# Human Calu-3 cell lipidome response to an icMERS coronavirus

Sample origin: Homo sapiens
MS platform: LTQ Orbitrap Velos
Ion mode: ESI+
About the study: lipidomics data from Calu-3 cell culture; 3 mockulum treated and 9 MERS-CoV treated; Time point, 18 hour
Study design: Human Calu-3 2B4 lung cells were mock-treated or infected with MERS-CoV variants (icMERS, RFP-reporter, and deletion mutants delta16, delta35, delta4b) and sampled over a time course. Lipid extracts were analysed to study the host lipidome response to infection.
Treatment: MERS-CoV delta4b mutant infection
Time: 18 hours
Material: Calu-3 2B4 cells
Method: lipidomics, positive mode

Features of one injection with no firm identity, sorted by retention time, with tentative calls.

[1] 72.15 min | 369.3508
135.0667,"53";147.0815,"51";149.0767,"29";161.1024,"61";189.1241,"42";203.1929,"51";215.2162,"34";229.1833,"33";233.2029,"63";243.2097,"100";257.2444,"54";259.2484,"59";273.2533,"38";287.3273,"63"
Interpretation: Tentative composition C27H45+. Some main peaks are unassigned, so the spectrum may be mixed.

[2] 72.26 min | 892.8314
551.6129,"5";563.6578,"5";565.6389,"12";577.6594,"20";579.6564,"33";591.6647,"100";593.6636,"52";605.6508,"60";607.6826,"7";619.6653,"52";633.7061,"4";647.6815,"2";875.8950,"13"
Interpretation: The ion is C56H110NO6+. A better scan would help confirm this.

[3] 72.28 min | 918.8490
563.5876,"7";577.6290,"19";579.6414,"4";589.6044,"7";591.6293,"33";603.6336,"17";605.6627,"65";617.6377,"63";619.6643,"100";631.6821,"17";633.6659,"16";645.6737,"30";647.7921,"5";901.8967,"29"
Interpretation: Tentative composition C58H112NO6+. A better scan would help confirm this.

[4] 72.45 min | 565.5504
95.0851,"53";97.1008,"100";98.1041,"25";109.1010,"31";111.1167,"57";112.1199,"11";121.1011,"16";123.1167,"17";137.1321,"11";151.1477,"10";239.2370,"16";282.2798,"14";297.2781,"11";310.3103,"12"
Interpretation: Small ions: 151.1477 C11H19+, 137.1321 C10H17+, 123.1167 C9H15+, 121.1011 C9H13+, 111.1167 C8H15+, 109.1010 C8H13+, 97.1008 C7H13+, 95.0851 C7H11+.

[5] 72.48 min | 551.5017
95.0852,"80" [C7H11+];97.1008,"24" [C7H13+];109.1009,"58" [C8H13+];111.1165,"8" [C8H15+];123.1167,"33" [C9H15+];137.1325,"14" [C10H17+];151.1476,"7" [C11H19+];165.1637,"5" [C12H21+];221.2264,"7" [C16H29+];239.2369,"31" [C16H31O+];383.1391,"5";439.2030,"23";495.2651,"28";551.5020,"100" [precursor]
Interpretation: The ion is C35H67O4+. Class: Glycerolipids. Estimated probability 1.00.

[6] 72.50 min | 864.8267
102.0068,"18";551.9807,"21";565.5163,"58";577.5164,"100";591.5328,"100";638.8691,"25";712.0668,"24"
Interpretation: Tentative composition C55H108NO5+. The selected precursor is its M+2 isotope peak.

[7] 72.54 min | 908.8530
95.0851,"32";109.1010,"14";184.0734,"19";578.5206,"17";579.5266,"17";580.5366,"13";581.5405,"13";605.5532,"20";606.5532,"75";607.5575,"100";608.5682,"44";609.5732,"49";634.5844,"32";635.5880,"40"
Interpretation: The ion is C57H112NO6+. The selected precursor is its M+2 isotope peak.

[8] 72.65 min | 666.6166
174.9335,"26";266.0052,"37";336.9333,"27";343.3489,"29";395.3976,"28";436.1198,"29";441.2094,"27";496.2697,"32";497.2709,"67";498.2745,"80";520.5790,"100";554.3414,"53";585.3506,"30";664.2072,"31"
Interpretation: The ion is C45H80NO2+. A better scan would help confirm this.

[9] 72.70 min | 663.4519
323.3306,"12" [C22H43O+];350.3779,"30";351.3814,"6";352.3933,"31";353.3970,"5";354.3716,"4";356.3900,"4";383.1396,"7" [C22H24O4P+];439.2027,"39" [C26H32O4P+];495.2651,"100" [C30H40O4P+];551.3285,"21" [C34H48O4P+];644.7063,"22";645.7095,"12"
Interpretation: Ion C42H64O4P+, likely [M+H]+ of C42H63O4P; structure open. Estimated probability 0.88.
Possible structures for C42H63O4P [M+H]+ (probability): Tris(2,4-di-tert-butylphenyl)phosphate, CC(C)(C)c1ccc(OP(=O)(Oc2ccc(C(C)(C)C)cc2C(C)(C)C)Oc2ccc(C(C)(C)C)cc2C(C)(C)C)c(C(C)(C)C)c1, p=31%; tris(2,5-ditert-butylphenyl) phosphate, CC(C)(C)c1ccc(C(C)(C)C)c(OP(=O)(Oc2cc(C(C)(C)C)ccc2C(C)(C)C)Oc2cc(C(C)(C)C)ccc2C(C)(C)C)c1, p=4%; none of these, p=65%

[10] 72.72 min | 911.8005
95.0851,"2" [C7H11+];109.1006,"4" [C8H13+];123.1166,"2" [C9H15+];577.5178,"4";599.4995,"2" [C37H68NaO4+];601.5165,"2";605.5500,"13";607.5646,"6";627.5320,"11" [C39H72NaO4+];629.5456,"5" [C39H74NaO4+];633.5835,"5" [C41H77O4+];655.5614,"5" [C41H76NaO4+];893.9526,"2";911.8017,"100" [precursor]
Interpretation: Ion C57H108NaO6+, likely [M+Na]+ of C57H108O6; structure open. Class: Glycerolipids. Estimated probability 0.72.

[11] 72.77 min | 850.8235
95.0853,"12" [C7H11+];97.1010,"7" [C7H13+];109.1012,"11" [C8H13+];123.1165,"6" [C9H15+];184.0731,"13" [C9H12O4+•];201.1274,"22" [C14H17O+];202.1314,"8";239.2374,"11" [C16H31O+];265.2527,"6" [C18H33O+];400.9954,"7";549.4778,"5";551.5029,"49" [C35H67O4+];577.5183,"100";579.5265,"7"
Interpretation: Tentative composition C54H108NO5+. A better scan would help confirm this. Estimated probability 0.66.

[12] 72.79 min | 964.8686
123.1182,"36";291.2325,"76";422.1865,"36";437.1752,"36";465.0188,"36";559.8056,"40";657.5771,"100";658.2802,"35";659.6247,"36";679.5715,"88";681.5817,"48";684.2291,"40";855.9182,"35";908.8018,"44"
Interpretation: Tentative composition C63H114NO5+. A better scan would help confirm this.

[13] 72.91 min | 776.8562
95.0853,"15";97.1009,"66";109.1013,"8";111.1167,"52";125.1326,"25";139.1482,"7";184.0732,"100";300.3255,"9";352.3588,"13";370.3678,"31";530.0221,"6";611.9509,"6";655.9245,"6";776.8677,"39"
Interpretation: Small ions: 139.1482 C10H19+, 125.1326 C9H17+, 111.1167 C8H15+, 109.1013 C8H13+, 97.1009 C7H13+, 95.0853 C7H11+.

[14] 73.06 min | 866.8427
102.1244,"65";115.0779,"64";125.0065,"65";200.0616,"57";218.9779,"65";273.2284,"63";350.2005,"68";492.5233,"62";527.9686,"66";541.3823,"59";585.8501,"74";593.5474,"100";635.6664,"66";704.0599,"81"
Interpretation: Tentative composition C55H110NO5+. The selected precursor is its M+2 isotope peak.

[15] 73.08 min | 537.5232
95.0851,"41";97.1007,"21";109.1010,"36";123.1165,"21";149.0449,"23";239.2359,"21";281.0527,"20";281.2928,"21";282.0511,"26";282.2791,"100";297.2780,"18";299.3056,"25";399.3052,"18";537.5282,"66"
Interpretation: Small ions: 123.1165 C9H15+, 109.1010 C8H13+, 97.1007 C7H13+, 95.0851 C7H11+.

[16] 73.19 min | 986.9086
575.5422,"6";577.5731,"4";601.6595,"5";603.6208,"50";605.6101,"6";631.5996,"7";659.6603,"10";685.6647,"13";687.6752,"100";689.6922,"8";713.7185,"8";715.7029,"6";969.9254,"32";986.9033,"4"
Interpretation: Tentative composition C63H120NO6+.

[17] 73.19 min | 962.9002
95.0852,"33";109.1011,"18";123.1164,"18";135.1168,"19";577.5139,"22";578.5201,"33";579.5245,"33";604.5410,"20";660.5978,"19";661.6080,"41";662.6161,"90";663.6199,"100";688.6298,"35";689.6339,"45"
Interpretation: Tentative composition C61H118NO6+. The selected precursor is its M+2 isotope peak.

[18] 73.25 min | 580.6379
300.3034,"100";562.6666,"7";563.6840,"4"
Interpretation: The ion is C39H82NO+. A better scan would help confirm this. Some main peaks are unassigned, so the spectrum may be mixed.

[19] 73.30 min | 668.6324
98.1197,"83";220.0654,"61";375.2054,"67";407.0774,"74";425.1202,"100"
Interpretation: The ion is C45H82NO2+. A better scan would help confirm this.

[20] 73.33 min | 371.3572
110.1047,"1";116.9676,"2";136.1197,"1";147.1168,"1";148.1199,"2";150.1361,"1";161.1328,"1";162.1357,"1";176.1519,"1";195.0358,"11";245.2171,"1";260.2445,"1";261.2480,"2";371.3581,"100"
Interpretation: Small ions: 161.1328 C12H17+, 147.1168 C11H15+.

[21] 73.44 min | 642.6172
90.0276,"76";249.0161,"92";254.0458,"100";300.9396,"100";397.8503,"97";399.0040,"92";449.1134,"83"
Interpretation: Tentative composition C43H80NO2+.

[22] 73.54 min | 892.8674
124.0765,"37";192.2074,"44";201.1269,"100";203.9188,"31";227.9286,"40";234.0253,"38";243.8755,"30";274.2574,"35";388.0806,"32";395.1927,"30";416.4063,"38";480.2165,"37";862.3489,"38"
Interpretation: Tentative composition C57H114NO5+.

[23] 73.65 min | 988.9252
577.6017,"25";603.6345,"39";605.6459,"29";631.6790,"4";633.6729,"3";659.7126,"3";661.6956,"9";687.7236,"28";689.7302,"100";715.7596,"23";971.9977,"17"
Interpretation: Tentative composition C63H122NO6+.

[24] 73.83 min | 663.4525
95.0853,"3";97.1011,"3";109.1017,"3";338.3774,"18";350.3787,"5";352.3933,"20";353.3978,"4";356.3897,"3";439.2029,"17" [C26H32O4P+];495.2651,"100" [C30H40O4P+];551.3279,"47" [C34H48O4P+];607.3922,"10" [C38H56O4P+ (loss of C4H8)];644.7062,"8";645.7095,"4"
Interpretation: [M+H]+ of C42H63O4P; best candidate, uncertain: Tris(2,4-di-tert-butylphenyl)phosphate, CC(C)(C)c1ccc(OP(=O)(Oc2ccc(C(C)(C)C)cc2C(C)(C)C)Oc2ccc(C(C)(C)C)cc2C(C)(C)C)c(C(C)(C)C)c1. Estimated probability 0.62.
Possible structures for C42H63O4P [M+H]+ (probability): Tris(2,4-di-tert-butylphenyl)phosphate, CC(C)(C)c1ccc(OP(=O)(Oc2ccc(C(C)(C)C)cc2C(C)(C)C)Oc2ccc(C(C)(C)C)cc2C(C)(C)C)c(C(C)(C)C)c1, p=62%; none of these, p=38%

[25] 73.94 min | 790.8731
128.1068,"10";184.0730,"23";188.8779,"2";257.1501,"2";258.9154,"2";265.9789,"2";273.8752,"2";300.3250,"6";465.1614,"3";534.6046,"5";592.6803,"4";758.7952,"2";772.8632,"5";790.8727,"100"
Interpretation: Mass differences fit H2O to 772.8632. Small ions: 128.1068 C7H14NO+.

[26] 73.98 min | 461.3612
95.0851,"7" [C7H11+];149.0233,"100" [C8H5O3+];167.9554,"5";222.9753,"6";315.7445,"4"
Interpretation: Ion C29H49O4+, likely [M+H]+ of C29H48O4; structure open. Class: Benzene and substituted derivatives. Estimated probability 0.74.
Possible structures for C29H48O4 [M+H]+ (probability): 1-O-decyl 2-O-undecyl benzene-1,2-dicarboxylate, CCCCCCCCCCCOC(=O)c1ccccc1C(=O)OCCCCCCCCCC, p=27%; 1-O-decyl 2-O-(9-methyldecyl) benzene-1,2-dicarboxylate, CCCCCCCCCCOC(=O)c1ccccc1C(=O)OCCCCCCCCC(C)C, p=5%; 1-O-hexadecyl 2-O-(3-methylbutyl) benzene-1,2-dicarboxylate, CCCCCCCCCCCCCCCCOC(=O)c1ccccc1C(=O)OCCC(C)C, p=4%; CCCCCCCCCCCCCCOC(=O)c1ccccc1C(=O)OC(C)CCC(C)C, p=4%; 2-O-(8-methylnonyl) 1-O-undecyl benzene-1,2-dicarboxylate, CCCCCCCCCCCOC(=O)c1ccccc1C(=O)OCCCCCCCC(C)C, p=3%; none of these, p=57%

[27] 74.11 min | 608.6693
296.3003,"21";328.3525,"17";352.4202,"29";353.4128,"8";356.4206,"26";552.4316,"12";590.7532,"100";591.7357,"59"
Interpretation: Reads as inorganic or metal-containing ion. Estimated probability 0.80.

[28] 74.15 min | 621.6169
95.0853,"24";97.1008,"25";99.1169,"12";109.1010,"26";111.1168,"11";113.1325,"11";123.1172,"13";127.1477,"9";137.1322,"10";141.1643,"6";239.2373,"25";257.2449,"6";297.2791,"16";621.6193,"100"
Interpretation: Formula candidates: C41H81O3+ (score 0.86, explains 74%). The first would be C41H80O3 as [M+H]+. If C41H81O3+: assigned ions: 297.2791 C19H37O2+, 239.2373 C16H31O+, 141.1643 C10H21+, 137.1322 C10H17+, 127.1477 C9H19+, 123.1172 C9H15+, 113.1325 C8H17+, 111.1168 C8H15+, 109.1010 C8H13+, 99.1169 C7H15+, 97.1008 C7H13+, 95.0853 C7H11+.

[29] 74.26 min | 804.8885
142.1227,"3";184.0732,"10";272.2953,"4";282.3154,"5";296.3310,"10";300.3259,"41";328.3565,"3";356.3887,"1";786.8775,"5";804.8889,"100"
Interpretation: Mass differences fit H2O to 786.8775. Small ions: 142.1227 C8H16NO+.
